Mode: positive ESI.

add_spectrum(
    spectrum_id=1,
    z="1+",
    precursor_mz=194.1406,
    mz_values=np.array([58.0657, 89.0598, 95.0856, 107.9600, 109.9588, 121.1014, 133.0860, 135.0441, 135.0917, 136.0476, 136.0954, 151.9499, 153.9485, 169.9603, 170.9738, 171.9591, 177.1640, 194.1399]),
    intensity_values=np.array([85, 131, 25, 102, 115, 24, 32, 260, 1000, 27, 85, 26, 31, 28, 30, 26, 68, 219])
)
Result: Tentative composition C9H16N5+. The call may need more than this one scan. (p = 0.70). It comes off at 39 s.
Peak formulas, by exact mass: 194.1399 C9H16N5+ (precursor); 135.0917 C8H11N2+; 58.0657 C3H8N+

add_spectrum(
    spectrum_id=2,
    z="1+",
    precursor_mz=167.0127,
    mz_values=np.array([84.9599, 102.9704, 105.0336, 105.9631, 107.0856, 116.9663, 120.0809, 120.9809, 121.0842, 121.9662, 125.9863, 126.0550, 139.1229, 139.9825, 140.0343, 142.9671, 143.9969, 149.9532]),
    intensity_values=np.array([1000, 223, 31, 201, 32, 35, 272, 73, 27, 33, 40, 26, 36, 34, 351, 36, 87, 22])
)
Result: Probably not a sample metabolite as such: calcium adduct ion, CaC5H7N2O2+. (p = 0.86). It comes off at 39 s.

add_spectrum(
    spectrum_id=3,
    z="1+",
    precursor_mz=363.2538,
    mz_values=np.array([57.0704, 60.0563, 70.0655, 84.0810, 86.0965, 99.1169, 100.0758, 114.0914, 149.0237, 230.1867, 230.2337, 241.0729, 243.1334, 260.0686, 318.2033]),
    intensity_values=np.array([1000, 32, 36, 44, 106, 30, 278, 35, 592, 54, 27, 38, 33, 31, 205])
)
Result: Small ions: 86.0965 C5H12N+, 57.0704 C4H9+. No confident formula. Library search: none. It comes off at 40 s.

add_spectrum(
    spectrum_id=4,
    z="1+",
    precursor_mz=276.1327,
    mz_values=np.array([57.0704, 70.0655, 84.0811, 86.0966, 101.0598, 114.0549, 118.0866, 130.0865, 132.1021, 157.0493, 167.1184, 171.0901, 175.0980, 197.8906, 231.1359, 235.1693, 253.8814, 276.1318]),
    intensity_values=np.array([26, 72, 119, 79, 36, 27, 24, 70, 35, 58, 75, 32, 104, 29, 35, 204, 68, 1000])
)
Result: Tentative composition C12H19N3NaO3+. Another ion of the same compound would help confirm this. (p = 0.61). It comes off at 39 s.
Peak formulas, by exact mass: 276.1318 C12H19N3NaO3+ (precursor); 171.0901 C9H12N2Na+; 167.1184 C9H15N2O+; 132.1021 C6H14NO2+; 130.0865 C6H12NO2+; 118.0866 C5H12NO2+; 114.0549 C5H8NO2+; 101.0598 C5H9O2+; 86.0966 C5H12N+; 84.0811 C5H10N+; 70.0655 C4H8N+; 57.0704 C4H9+

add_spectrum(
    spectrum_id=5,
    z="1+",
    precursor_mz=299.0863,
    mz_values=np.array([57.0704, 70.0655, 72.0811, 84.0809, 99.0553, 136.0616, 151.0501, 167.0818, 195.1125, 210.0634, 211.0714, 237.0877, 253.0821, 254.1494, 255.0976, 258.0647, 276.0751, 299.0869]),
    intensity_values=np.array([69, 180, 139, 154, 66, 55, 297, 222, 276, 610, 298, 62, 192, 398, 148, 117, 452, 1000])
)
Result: Tentative composition C12H15N2O7+. A better scan would help confirm this. (p = 0.72). It comes off at 41 s.
Peak formulas, by exact mass: 299.0869 C12H15N2O7+ (precursor); 255.0976 C11H15N2O5+; 253.0821 C11H13N2O5+; 237.0877 C11H13N2O4+; 211.0714 C9H11N2O4+; 167.0818 C8H11N2O2+; 151.0501 C7H7N2O2+; 136.0616 C4H10NO4+; 99.0553 C4H7N2O+; 84.0809 C5H10N+; 72.0811 C4H10N+; 70.0655 C4H8N+; 57.0704 C4H9+
Possible structures for C12H14N2O7 [M+H]+ (probability): O=C(O)C1=NC(C(=O)O)CC(C=CNC(CO)C(=O)O)=C1 (in silico) 0.14; not listed 0.86

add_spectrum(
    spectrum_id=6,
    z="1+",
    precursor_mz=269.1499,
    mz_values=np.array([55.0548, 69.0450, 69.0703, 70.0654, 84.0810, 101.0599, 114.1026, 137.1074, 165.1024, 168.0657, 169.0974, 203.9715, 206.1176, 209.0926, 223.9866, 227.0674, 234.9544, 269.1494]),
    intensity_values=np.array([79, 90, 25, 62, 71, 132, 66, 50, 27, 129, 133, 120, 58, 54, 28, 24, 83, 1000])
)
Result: Mass differences fit C5H8O4 to 137.1074. Small ions: 137.1074 C8H13N2+, 84.0810 C5H10N+, 70.0654 C4H8N+, 69.0703 C5H9+, 69.0450 C3H5N2+, 55.0548 C4H7+. Ranked ion formulas (unconfirmed): C13H21N2O4+ 0.16. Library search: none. It comes off at 41 s.

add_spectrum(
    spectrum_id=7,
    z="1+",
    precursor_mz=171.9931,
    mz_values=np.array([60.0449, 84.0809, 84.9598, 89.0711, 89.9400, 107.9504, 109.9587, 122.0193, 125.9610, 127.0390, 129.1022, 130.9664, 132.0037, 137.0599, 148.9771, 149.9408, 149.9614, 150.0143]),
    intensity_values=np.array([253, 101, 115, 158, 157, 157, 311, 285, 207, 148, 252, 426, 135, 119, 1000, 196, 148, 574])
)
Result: Likely inorganic or metal-containing ion. A better scan would help confirm this. (p = 0.78). It comes off at 41 s.

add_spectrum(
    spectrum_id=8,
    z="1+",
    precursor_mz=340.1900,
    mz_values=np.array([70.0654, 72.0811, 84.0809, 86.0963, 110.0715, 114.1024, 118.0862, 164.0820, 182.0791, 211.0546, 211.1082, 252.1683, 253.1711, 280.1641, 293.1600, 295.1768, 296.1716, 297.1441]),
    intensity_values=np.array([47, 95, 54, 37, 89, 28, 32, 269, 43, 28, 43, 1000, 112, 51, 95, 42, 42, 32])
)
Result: Small ions: 84.0809 C5H10N+, 72.0811 C4H10N+. No confident formula. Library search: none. It comes off at 39 s.

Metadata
Organism or sample type: Rattus norvegicus
Mass spectrometer: Q Exactive
Sample: material: feces
Data set: ONR RatStudy
Tags: Sleep Deprivation
Accession: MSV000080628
